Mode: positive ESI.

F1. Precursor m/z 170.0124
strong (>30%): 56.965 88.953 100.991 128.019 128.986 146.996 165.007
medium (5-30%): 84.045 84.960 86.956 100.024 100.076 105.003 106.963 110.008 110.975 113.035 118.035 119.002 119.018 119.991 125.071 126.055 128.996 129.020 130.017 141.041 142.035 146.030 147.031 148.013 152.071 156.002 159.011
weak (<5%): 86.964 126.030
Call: No confident match or formula. Eluted at 20 s.

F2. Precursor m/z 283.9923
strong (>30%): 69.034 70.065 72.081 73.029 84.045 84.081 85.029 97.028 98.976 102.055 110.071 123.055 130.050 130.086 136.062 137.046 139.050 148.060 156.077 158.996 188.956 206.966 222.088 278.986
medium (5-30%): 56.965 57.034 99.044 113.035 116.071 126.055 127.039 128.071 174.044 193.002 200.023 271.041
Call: Fragments with one fitting formula: 73.029 C3H5O2+, 72.081 C4H10N+, 70.065 C4H8N+, 69.034 C4H5O+, 57.034 C3H5O+. Commonly read as 70.065 (proline immonium), though other structures fit. Eluted at 20 s.

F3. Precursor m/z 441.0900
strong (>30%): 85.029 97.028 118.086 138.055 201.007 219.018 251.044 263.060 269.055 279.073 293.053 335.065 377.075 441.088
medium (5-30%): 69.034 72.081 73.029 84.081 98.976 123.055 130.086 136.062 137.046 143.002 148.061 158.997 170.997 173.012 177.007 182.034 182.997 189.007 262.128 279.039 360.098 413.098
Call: Losses from the precursor: CH2O2 + H2O to 377.075, C6H10O5 to 279.039. Fragments with one fitting formula: 118.086 C5H12NO2+, 85.029 C4H5O2+, 84.081 C5H10N+, 73.029 C3H5O2+, 72.081 C4H10N+, 69.034 C4H5O+. Commonly read as 84.081 (lysine or pipecolate immonium), though other structures fit. Eluted at 21 s.

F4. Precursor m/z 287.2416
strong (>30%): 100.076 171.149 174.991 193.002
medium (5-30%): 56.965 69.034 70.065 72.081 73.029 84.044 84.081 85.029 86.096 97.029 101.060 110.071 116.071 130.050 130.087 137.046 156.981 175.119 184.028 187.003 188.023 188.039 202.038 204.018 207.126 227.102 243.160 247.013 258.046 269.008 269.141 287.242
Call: Fragments with one fitting formula: 86.096 C5H12N+, 85.029 C4H5O2+, 84.081 C5H10N+, 84.044 C4H6NO+, 73.029 C3H5O2+, 72.081 C4H10N+, 70.065 C4H8N+. Commonly read as 84.081 (lysine or pipecolate immonium), 70.065 (proline immonium), though other structures fit. Eluted at 21 s.

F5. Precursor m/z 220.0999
strong (>30%): 174.991 193.002 220.100 [precursor]
medium (5-30%): 56.050 [C3H6N+] 61.011 [C2H5S+] 73.011 [C3H5S+] 74.060 [C3H8NO+] 84.045 [C4H6NO+] 84.081 [C5H10N+] 86.097 [C5H12N+] 90.055 [C3H8NO2+] 101.060 [C5H9O2+] 102.055 [C4H8NO2+] 104.053 [C4H10NS+] 130.050 [C5H8NO3+ loss of C4H10S] 136.076 [C8H10NO+ loss of CH8O2S] 148.060 154.086 [C8H12NO2+ loss of CH6OS] 156.981 158.060 160.097 [C7H14NO3+ loss of C2H4S] 175.086 202.090 [C9H16NO2S+ loss of H2O]
weak (<5%): 55.055 [C4H7+] 56.965 70.065 [C4H8N+] 72.081 [C4H10N+] 83.049 [C5H7O+] 97.028 [C5H5O2+] 100.076 [C5H10NO+] 101.023 [C4H5O3+] 105.037 [C4H9OS+] 120.048 [C4H10NOS+] 142.086 [C7H12NO2+ loss of C2H6OS] 156.065 [C7H10NO3+ loss of C2H8S] 156.102 [C8H14NO2+ loss of CH4OS]
Call: C9H18NO3S+; most likely C9H17NO3S as [M+H]+. No structure assigned. Likely class: Carboxylic acids and derivatives. A better scan would help confirm this. Eluted at 22 s.

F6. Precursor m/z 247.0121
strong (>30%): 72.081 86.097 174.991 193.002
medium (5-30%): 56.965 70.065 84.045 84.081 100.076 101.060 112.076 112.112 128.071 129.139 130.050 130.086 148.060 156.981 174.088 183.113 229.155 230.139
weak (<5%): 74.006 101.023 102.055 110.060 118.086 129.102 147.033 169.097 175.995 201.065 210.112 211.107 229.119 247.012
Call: Reads as calcium adduct ion (CaC7H11O7+). A better scan would help confirm this. Eluted at 22 s.

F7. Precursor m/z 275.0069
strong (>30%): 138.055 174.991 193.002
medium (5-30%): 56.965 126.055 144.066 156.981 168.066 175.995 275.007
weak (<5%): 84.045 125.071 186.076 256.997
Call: Likely metal adduct ion. Eluted at 22 s.

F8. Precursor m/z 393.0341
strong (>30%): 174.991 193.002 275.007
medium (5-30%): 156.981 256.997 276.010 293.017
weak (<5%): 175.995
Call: Candidate ion formulas, none certain: C12H14N2O11P+ (score 0.16, explains 95%); C11H13N4O10S+ (score 0.13, explains 93%). Eluted at 23 s.

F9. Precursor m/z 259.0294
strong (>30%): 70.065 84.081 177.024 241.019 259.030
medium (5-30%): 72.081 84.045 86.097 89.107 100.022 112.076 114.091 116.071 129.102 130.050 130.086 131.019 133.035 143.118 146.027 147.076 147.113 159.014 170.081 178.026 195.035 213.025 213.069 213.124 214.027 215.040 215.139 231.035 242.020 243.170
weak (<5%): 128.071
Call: Losses from the precursor: H2O to 241.019, CO to 231.035, CO2 to 215.040, CH2O2 to 213.025. Candidate ion formulas, none certain: C10H12ClN2O2S+ (score 0.46, explains 67%); C9H12N2O3PS+ (score 0.16, explains 79%). Eluted at 23 s.

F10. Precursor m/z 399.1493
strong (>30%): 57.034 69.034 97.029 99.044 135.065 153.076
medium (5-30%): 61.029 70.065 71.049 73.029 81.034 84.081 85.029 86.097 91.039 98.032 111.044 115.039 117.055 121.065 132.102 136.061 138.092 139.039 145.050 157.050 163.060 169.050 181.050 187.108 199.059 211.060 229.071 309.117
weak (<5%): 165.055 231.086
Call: Fragments with one fitting formula: 132.102 C6H14NO2+, 117.055 C5H9O3+, 115.039 C5H7O3+, 91.039 C3H7O3+, 86.097 C5H12N+, 85.029 C4H5O2+, 84.081 C5H10N+, 73.029 C3H5O2+, 71.049 C4H7O+, 70.065 C4H8N+, 69.034 C4H5O+, 61.029 C2H5O2+, 57.034 C3H5O+. Eluted at 24 s.

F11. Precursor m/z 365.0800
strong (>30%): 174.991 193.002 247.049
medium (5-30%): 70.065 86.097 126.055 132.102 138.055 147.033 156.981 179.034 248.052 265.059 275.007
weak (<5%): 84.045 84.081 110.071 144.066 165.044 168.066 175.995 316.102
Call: Fragments with one fitting formula: 86.097 C5H12N+, 70.065 C4H8N+. Eluted at 24 s.

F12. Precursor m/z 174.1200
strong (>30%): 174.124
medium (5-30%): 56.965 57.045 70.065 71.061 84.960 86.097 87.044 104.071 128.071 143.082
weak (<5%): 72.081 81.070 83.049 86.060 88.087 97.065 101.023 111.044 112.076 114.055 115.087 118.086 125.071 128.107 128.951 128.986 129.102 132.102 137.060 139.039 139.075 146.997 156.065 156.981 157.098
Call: Unassigned. Eluted at 24 s.

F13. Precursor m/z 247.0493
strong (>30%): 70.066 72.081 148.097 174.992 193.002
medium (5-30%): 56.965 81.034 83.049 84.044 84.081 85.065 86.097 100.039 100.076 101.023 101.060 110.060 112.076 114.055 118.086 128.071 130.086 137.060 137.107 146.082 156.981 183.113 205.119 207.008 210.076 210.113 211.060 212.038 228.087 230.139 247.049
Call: Fragments with one fitting formula: 146.082 C6H12NO3+, 114.055 C5H8NO2+, 110.060 C6H8NO+, 101.023 C4H5O3+, 100.039 C4H6NO2+, 84.081 C5H10N+, 84.044 C4H6NO+, 72.081 C4H10N+, 70.066 C4H8N+. Commonly read as 84.081 (lysine or pipecolate immonium), 70.066 (proline immonium), though other structures fit. Eluted at 25 s.

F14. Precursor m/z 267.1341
strong (>30%): 101.060 [C5H9O2+] 136.062 208.061 [C10H10NO4+ loss of C3H9N] 223.144 [C12H19N2O2+ loss of CO2] 267.134 [precursor]
medium (5-30%): 55.055 [C4H7+] 83.049 [C5H7O+] 121.076 [C7H9N2+] 123.092 [C7H11N2+] 149.071 [C8H9N2O+] 150.055 [C8H8NO2+] 152.057 164.071 [C9H10NO2+] 167.082 [C8H11N2O2+] 209.064 224.148
weak (<5%): 70.066 72.081 84.081 [C5H10N+] 86.060 [C4H8NO+] 87.044 [C4H7O2+] 135.092 139.086 144.066 [C6H10NO3+] 163.087 [C9H11N2O+] 168.064 220.109 250.119
Call: Best ion formula, uncertain: C13H19N2O4+. This ion alone may not settle the call. Eluted at 25 s.

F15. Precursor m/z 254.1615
strong (>30%): 123.092 [C7H11N2+] 139.050 [C6H7N2O2+] 195.113 [C10H15N2O2+ loss of CH5N3] 208.061 238.119 254.161 [precursor]
medium (5-30%): 55.055 [C4H7+] 70.065 [C4H8N+] 84.081 [C5H10N+] 87.044 [C4H7O2+] 101.060 [C5H9O2+] 109.076 [C6H9N2+] 113.964 118.065 [C8H8N+] 120.081 [C8H10N+] 131.974 136.076 [C8H10NO+] 153.102 [C8H13N2O+] 161.071 [C9H9N2O+ loss of C2H11N3O] 165.055 167.082 [C8H11N2O2+ loss of C3H9N3] 167.118 [C9H15N2O+ loss of C2H5N3O] 172.039 182.081 194.129 [C10H16N3O+ loss of CH4N2O] 195.077 196.116 207.077 209.128 236.126 237.136 [C11H17N4O2+ loss of NH3]
weak (<5%): 57.034 [C3H5O+] 135.092 [C8H11N2+] 150.092 [C9H12NO+] 162.055 196.097
Call: C11H20N5O2+; most likely C11H19N5O2 as [M+H]+. No structure assigned. Likely class: Carboxylic acids and derivatives. Eluted at 27 s.
Candidates for C11H19N5O2 [M+H]+, with the chance of each: Verpacamide A, NC(N)=NCCCC1NC(=O)C2CCCN2C1=O: 0.39 | none of these: 0.61

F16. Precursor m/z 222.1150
strong (>30%): 70.065 [C4H8N+] 138.091 [C8H12NO+ loss of CH8O2S] 153.139 156.102 [C8H14NO2+ loss of CH6OS] 222.115 [precursor]
medium (5-30%): 55.055 [C4H7+] 56.050 [C3H6N+] 58.066 [C3H8N+] 61.011 [C2H5S+] 72.081 [C4H10N+] 84.081 [C5H10N+] 85.029 [C4H5O2+] 86.060 [C4H8NO+] 86.097 [C5H12N+] 87.044 [C4H7O2+] 101.060 [C5H9O2+] 104.053 [C4H10NS+] 105.037 [C4H9OS+] 107.049 [C7H7O+] 108.081 [C7H10N+] 110.097 [C7H12N+] 116.071 [C5H10NO2+] 119.049 [C8H7O+] 123.092 134.096 [C9H12N+ loss of H8O3S] 145.050 149.024 158.061 162.055 163.123 174.992 175.087 178.123 204.066 204.105 [C9H18NO2S+ loss of H2O] 205.052
Call: Best ion formula, uncertain: C9H20NO3S+. The call may need more than this one scan. Eluted at 27 s.

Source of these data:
Organism or sample type: Rattus norvegicus
Acquired on: Q Exactive
Study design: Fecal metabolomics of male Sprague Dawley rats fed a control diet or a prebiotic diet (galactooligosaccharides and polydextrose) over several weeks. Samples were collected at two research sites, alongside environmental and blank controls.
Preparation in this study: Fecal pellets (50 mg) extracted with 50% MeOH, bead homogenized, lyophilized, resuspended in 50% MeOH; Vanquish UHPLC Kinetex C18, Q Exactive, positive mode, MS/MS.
Material: feces
Title: ONR RatStudy
Repository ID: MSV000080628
